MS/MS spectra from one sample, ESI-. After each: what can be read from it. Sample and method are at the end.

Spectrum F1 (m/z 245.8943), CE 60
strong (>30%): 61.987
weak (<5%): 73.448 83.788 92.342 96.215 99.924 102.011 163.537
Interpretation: Likely inorganic or metal-containing ion. A better scan would help confirm this. RT = 0.6 min

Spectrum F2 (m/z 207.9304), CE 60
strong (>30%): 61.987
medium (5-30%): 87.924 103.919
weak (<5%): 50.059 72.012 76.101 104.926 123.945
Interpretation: Likely inorganic or metal-containing ion. RT = 0.1 min

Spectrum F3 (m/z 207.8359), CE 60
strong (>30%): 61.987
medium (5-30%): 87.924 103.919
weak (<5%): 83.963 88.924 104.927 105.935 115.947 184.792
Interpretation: Likely inorganic or metal-containing ion. The spectrum may be mixed. RT = 0.5 min

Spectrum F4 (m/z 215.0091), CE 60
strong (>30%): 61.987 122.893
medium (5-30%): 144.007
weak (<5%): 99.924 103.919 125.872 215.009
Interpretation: Likely inorganic or metal-containing ion. RT = 0.3 min

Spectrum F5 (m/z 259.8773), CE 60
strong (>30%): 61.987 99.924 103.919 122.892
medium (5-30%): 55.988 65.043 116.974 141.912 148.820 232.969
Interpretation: Likely inorganic or metal-containing ion. RT = 0.2 min

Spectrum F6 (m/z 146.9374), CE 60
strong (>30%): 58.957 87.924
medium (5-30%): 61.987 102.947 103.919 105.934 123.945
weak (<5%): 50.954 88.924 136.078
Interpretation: Likely inorganic or metal-containing ion. RT = 0.2 min

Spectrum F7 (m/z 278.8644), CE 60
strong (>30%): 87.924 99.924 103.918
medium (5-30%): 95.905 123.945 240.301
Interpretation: Likely inorganic or metal-containing ion. A better scan would help confirm this. RT = 0.2 min

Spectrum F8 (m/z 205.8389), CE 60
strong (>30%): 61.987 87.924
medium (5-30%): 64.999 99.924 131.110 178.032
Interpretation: Likely inorganic or metal-containing ion. A better scan would help confirm this. RT = 0.7 min

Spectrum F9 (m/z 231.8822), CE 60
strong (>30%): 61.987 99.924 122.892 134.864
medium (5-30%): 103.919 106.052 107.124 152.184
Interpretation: Likely inorganic or metal-containing ion. RT = 0.2 min

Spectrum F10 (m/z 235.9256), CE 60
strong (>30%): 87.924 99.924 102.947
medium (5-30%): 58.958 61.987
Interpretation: Likely inorganic or metal-containing ion. RT = 0.2 min

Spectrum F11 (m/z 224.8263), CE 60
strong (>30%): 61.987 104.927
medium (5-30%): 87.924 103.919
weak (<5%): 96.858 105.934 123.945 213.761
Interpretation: Likely inorganic or metal-containing ion. RT = 0.4 min

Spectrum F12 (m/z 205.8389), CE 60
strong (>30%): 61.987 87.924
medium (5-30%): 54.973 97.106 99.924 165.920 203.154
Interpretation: Likely inorganic or metal-containing ion. A better scan would help confirm this. RT = 0.2 min

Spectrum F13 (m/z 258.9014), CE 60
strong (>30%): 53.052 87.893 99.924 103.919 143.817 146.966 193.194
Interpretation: Likely inorganic or metal-containing ion. RT = 0.2 min

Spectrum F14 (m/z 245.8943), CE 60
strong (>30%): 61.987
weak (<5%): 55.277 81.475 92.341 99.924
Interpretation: Likely inorganic or metal-containing ion. A better scan would help confirm this. RT = 0.3 min

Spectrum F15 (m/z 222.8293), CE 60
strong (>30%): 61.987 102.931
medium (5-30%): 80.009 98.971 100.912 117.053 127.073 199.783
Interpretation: Likely inorganic or metal-containing ion. A better scan would help confirm this. RT = 0.4 min

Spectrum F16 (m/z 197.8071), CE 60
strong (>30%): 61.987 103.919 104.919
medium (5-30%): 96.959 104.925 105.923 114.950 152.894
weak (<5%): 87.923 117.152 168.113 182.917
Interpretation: Likely inorganic or metal-containing ion. RT = 0.6 min

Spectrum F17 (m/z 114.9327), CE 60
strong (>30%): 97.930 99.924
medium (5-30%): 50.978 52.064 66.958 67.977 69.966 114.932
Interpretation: Likely inorganic or metal-containing ion. A better scan would help confirm this. RT = 0.6 min

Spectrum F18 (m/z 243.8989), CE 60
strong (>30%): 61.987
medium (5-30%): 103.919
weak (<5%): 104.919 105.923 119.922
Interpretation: Likely inorganic or metal-containing ion. RT = 0.3 min

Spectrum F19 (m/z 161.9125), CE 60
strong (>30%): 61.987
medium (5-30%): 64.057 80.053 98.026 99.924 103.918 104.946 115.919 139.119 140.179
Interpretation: Likely inorganic or metal-containing ion. RT = 0.3 min

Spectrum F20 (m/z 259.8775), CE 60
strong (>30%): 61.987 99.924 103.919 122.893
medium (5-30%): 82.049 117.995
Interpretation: Likely inorganic or metal-containing ion. RT = 0.7 min

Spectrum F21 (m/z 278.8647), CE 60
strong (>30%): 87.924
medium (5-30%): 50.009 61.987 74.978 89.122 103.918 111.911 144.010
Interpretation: Likely inorganic or metal-containing ion. RT = 0.6 min

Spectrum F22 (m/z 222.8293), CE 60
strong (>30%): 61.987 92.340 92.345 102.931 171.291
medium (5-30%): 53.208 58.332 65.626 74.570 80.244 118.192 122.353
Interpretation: Likely inorganic or metal-containing ion. A better scan would help confirm this. RT = 0.6 min

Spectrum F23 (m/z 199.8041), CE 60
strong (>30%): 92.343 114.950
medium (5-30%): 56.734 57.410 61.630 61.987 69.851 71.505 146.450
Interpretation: Likely inorganic or metal-containing ion. A better scan would help confirm this. RT = 0.2 min

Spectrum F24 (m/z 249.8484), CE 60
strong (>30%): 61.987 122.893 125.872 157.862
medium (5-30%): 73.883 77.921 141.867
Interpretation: Likely inorganic or metal-containing ion. RT = 0.3 min

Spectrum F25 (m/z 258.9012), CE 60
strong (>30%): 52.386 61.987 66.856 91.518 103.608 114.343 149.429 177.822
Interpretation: Likely inorganic or metal-containing ion. A better scan would help confirm this. RT = 0.5 min

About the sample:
Organism: Rattus norvegicus
Instrument: Thermo Q Exactive Orbitrap
Dose: 0.315 g/kg body weight
Health: CCl4-induced liver fibrosis
Material: feces
Time: 2 weeks
Treatment: Rhododendron molle extract
Data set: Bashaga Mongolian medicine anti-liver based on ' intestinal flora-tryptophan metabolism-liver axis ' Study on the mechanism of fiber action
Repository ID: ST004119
